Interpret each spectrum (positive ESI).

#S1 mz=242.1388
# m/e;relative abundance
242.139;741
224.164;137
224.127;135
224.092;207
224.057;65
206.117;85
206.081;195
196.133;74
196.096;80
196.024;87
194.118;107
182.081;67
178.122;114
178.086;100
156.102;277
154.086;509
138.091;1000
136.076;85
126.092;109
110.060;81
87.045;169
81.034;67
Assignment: Likely formula C12H19NO4 ([M+H]+, ion C12H20NO4+). (p = 0.88). Retention time: 1.8 min.
Peak assignments: 81.034 = C5H5O+; 87.045 = C4H7O2+; 110.060 = C6H8NO+; 126.092 = C7H12NO+; 136.076 = C8H10NO+; 138.091 = C8H12NO+; 154.086 = C8H12NO2+; 156.102 = C8H14NO2+; 178.086 = C10H12NO2+; 178.122 = C11H16NO+; 182.081 = C9H12NO3+; 194.118 = C11H16NO2+; 196.133 = C11H18NO2+; 206.117 = C12H16NO2+; 242.139 = precursor

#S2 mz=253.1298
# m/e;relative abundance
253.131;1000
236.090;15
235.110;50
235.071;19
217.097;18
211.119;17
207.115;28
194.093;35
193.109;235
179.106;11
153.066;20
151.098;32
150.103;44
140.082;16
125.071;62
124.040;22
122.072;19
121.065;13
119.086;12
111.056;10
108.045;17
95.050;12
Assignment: Neutral losses: C2H4O2 to 193.109. Fragments with one fitting formula: 153.066 C7H9N2O2+, 151.098 C7H11N4+, 150.103 C8H12N3+, 140.082 C6H10N3O+, 125.071 C6H9N2O+, 124.040 C6H6NO2+, 122.072 C6H8N3+, 121.065 C8H9O+, 119.086 C9H11+, 108.045 C6H6NO+. Formula candidates: C11H17N4O3+ (77% of fragment height). Retention time: 1.5 min.

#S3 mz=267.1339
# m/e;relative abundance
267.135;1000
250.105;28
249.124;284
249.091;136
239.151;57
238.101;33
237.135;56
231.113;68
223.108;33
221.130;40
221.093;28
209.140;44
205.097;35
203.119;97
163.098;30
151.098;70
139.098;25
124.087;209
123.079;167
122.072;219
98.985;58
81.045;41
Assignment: Best ion formula, uncertain: C13H19N2O4+. Retention time: 1.7 min.

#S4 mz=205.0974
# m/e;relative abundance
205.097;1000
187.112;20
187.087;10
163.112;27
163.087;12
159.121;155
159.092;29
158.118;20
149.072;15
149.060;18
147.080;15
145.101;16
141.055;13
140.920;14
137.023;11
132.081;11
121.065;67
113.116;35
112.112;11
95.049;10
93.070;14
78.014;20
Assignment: Best ion formula, uncertain: C11H13N2O2+. The call may need more than this one scan. Retention time: 1.2 min.

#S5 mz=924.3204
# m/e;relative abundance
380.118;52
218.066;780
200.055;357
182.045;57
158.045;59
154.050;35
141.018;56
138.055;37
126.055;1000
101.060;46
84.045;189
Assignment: Fragments with one fitting formula: 158.045 C6H8NO4+, 141.018 C6H5O4+, 126.055 C6H8NO2+. Retention time: 1.1 min.

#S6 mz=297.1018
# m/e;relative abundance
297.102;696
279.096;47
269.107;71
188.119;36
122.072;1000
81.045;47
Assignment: Best ion formula, uncertain: C12H17N4O3S+. (p = 0.78). Retention time: 1.4 min.
Peak assignments: 81.045 = C4H5N2+; 122.072 = C6H8N3+; 269.107 = C11H17N4O2S+; 297.102 = precursor

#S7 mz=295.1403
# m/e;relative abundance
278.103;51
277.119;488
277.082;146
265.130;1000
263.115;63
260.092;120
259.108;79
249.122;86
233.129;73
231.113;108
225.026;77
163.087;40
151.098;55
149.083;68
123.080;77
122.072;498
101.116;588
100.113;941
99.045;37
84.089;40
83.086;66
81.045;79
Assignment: Neutral losses: CH2O to 265.130. Fragments with one fitting formula: 151.098 C7H11N4+, 149.083 C7H9N4+, 122.072 C6H8N3+, 100.113 C6H14N+. Retention time: 1.4 min.

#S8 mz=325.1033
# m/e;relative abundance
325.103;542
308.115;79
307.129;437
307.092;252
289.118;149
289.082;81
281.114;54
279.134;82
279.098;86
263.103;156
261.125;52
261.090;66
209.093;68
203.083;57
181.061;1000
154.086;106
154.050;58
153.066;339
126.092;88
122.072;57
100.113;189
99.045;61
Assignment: Best ion formula, uncertain: C14H17N2O7+. (p = 0.81). Retention time: 1.3 min.
Peak assignments: 99.045 = C5H7O2+; 126.092 = C7H12NO+; 153.066 = C7H9N2O2+; 154.050 = C7H8NO3+; 154.086 = C8H12NO2+; 181.061 = C8H9N2O3+; 209.093 = C10H13N2O3+; 263.103 = C13H15N2O4+; 279.098 = C13H15N2O5+; 281.114 = C13H17N2O5+; 289.082 = C14H13N2O5+; 307.092 = C14H15N2O6+; 325.103 = precursor

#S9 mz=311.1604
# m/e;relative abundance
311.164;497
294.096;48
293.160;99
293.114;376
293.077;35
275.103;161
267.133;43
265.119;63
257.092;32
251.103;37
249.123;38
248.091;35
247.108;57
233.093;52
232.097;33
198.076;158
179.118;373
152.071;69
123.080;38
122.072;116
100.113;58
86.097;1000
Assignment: Likely formula C15H22N2O5 ([M+H]+, ion C15H23N2O5+). This scan alone may not settle the call. (p = 0.91). Retention time: 1.4 min.
Ranked candidates for C15H22N2O5 [M+H]+: CC(C)CC(N)C(=O)NC(Cc1ccc(O)c(O)c1)C(=O)O 0.11; CCC(C)C(N)C(=O)NC(Cc1ccc(O)c(O)c1)C(=O)O (in silico) 0.04; none of these 0.85
Peak assignments: 86.097 = C5H12N+; 100.113 = C6H14N+; 152.071 = C8H10NO2+; 179.118 = C10H15N2O+; 198.076 = C9H12NO4+; 247.108 = C13H15N2O3+; 265.119 = C13H17N2O4+; 311.164 = precursor

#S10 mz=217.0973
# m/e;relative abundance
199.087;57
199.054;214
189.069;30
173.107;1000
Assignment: Neutral losses: CO2 to 173.107. Formula candidates: C12H13N2O2+ (60% of fragment height). The first would be C12H12N2O2 as [M+H]+. Assuming C12H13N2O2+: fragment formulas: 199.087 C12H11N2O+, 173.107 C11H13N2+. Retention time: 1.8 min.

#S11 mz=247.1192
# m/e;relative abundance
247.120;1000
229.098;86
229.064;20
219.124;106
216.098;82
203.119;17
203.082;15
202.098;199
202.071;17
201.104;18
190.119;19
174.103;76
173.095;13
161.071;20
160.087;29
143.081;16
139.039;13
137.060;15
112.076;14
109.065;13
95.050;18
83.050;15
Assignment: Best ion formula, uncertain: C12H15N4O2+. This ion alone may not settle the call. (p = 0.90). Retention time: 1.5 min.
Peak assignments: 83.050 = C5H7O+; 95.050 = C6H7O+; 109.065 = C7H9O+; 112.076 = C6H10NO+; 137.060 = C8H9O2+; 143.081 = C6H11N2O2+; 160.087 = C9H10N3+; 161.071 = C9H9N2O+; 174.103 = C10H12N3+; 202.098 = C11H12N3O+; 203.082 = C11H11N2O2+; 219.124 = C11H15N4O+; 247.120 = precursor

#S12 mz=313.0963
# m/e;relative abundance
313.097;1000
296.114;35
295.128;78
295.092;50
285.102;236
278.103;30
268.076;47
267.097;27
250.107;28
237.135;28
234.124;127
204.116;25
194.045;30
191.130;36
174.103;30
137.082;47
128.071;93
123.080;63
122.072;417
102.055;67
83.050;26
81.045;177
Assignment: Neutral losses: CO to 285.102, CH3NO to 268.076. Fragments with one fitting formula: 174.103 C10H12N3+, 137.082 C6H9N4+, 128.071 C6H10NO2+, 122.072 C6H8N3+, 102.055 C4H8NO2+. Retention time: 1.8 min.

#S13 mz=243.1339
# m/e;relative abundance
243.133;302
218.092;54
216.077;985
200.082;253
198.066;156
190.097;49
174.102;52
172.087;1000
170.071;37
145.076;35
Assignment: Ion formula C11H19N2O4+; adduct and structure open. This ion alone may not settle the call. Retention time: 1.1 min.

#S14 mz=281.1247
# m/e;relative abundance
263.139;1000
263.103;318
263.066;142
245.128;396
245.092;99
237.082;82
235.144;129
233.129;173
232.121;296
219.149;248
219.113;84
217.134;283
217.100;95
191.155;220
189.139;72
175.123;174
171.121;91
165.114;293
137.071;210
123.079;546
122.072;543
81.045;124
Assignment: Fragments with one fitting formula: 165.114 C8H13N4+, 137.071 C7H9N2O+, 122.072 C6H8N3+. Retention time: 1.2 min.

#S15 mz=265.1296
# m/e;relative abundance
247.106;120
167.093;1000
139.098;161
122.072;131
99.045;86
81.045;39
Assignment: Likely formula C12H16N4O3 ([M+H]+, ion C12H17N4O3+). (p = 0.75). Retention time: 1.3 min.
Peak assignments: 99.045 = C5H7O2+; 122.072 = C6H8N3+; 139.098 = C6H11N4+; 167.093 = C7H11N4O+

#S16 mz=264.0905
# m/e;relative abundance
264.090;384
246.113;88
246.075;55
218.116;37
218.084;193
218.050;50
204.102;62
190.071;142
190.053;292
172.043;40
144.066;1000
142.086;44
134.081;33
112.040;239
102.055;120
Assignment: Neutral losses: CH2O2 to 218.084. Formula candidates: C10H18NO5S+ (72% of fragment height). The first would be C10H17NO5S as [M+H]+. Assuming C10H18NO5S+: peaks explained: 218.084 C9H16NO3S+, 190.071 C7H12NO5+, 190.053 C7H12NO3S+, 172.043 C7H10NO2S+, 144.066 C6H10NO3+, 142.086 C7H12NO2+, 112.040 C5H6NO2+, 102.055 C4H8NO2+. Retention time: 1.2 min.

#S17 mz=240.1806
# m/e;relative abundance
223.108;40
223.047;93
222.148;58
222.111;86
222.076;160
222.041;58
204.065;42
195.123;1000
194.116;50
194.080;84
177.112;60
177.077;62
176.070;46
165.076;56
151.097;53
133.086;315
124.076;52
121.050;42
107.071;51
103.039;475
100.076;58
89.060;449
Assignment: Likely formula C10H22O5 ([M+NH4]+, ion C10H26NO5+). (p = 0.90). Retention time: 1.3 min.
Ranked candidates for C10H22O5 [M+NH4]+: 3,6,9,12-Tetraoxatetradecan-1-ol, CCOCCOCCOCCOCCO 0.43; none of these 0.57
Peak assignments: 89.060 = C4H9O2+; 103.039 = C4H7O3+; 107.071 = C4H11O3+; 121.050 = C4H9O4+; 151.097 = C6H15O4+; 177.112 = C8H17O4+; 195.123 = C8H19O5+

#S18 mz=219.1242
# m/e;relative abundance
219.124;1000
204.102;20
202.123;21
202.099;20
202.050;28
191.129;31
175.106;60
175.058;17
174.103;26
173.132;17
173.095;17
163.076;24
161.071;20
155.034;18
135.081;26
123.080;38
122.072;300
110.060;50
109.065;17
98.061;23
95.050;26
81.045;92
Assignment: Best ion formula, uncertain: C11H15N4O+. (p = 0.58). Retention time: 1.1 min.
Peak assignments: 81.045 = C4H5N2+; 95.050 = C6H7O+; 98.061 = C5H8NO+; 109.065 = C7H9O+; 110.060 = C6H8NO+; 122.072 = C6H8N3+; 161.071 = C9H9N2O+; 174.103 = C10H12N3+; 191.129 = C10H15N4+; 219.124 = precursor

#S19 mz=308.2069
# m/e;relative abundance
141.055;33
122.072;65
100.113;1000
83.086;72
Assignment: Best ion formula, uncertain: C14H30NO6+. (p = 0.70). Retention time: 1.4 min.
Peak assignments: 83.086 = C6H11+; 100.113 = C6H14N+

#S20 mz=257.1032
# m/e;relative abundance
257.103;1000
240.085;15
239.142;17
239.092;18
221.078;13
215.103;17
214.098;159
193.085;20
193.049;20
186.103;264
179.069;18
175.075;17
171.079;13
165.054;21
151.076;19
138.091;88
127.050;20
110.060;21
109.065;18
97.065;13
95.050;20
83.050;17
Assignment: Tentatively Lumiflavin, Cc1cc2nc3c(O)nc(=O)nc-3n(C)c2cc1C or a related isomer (C13H12N4O2, [M+H]+). (p = 0.52). Retention time: 1.7 min.
Ranked candidates for C13H12N4O2 [M+H]+: Lumiflavin, Cc1cc2nc3c(O)nc(=O)nc-3n(C)c2cc1C 0.11; none of these 0.89
Peak assignments: 83.050 = C5H7O+; 95.050 = C6H7O+; 97.065 = C6H9O+; 109.065 = C7H9O+; 110.060 = C6H8NO+; 127.050 = C5H7N2O2+; 151.076 = C9H11O2+; 175.075 = C11H11O2+; 186.103 = C11H12N3+; 214.098 = C12H12N3O+; 257.103 = precursor

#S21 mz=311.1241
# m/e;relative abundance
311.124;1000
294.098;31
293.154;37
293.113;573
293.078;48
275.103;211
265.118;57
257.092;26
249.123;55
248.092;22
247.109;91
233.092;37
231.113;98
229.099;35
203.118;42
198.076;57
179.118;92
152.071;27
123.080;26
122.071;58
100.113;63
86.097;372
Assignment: Likely formula C14H18N2O6 ([M+H]+, ion C14H19N2O6+). (p = 0.81). Retention time: 1.1 min.
Peak assignments: 86.097 = C5H12N+; 100.113 = C6H14N+; 152.071 = C8H10NO2+; 179.118 = C10H15N2O+; 198.076 = C9H12NO4+; 203.118 = C12H15N2O+; 231.113 = C13H15N2O2+; 233.092 = C12H13N2O3+; 247.109 = C13H15N2O3+; 249.123 = C13H17N2O3+; 257.092 = C14H13N2O3+; 265.118 = C13H17N2O4+; 275.103 = C14H15N2O4+; 293.113 = C14H17N2O5+; 294.098 = C14H16NO6+; 311.124 = precursor

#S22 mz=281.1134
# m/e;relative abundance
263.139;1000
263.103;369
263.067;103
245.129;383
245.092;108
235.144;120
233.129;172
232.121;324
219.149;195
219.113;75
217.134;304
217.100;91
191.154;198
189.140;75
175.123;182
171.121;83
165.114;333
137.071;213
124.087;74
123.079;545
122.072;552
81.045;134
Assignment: Neutral losses: H2O to 263.103, 2 H2O to 245.092. Fragments with one fitting formula: 165.114 C8H13N4+, 137.071 C7H9N2O+, 124.087 C6H10N3+, 122.072 C6H8N3+. Retention time: 1.2 min.

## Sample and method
Species named by the depositors: Bacillariophyta
MS platform: Q Exactive
Study design: The design appears to include several culture groups (coded 1, 2 and C) with blanks and a pooled QC.
Preparation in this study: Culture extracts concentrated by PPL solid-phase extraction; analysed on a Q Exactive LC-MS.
Sample: extract: PPL solid-phase extraction
Dataset: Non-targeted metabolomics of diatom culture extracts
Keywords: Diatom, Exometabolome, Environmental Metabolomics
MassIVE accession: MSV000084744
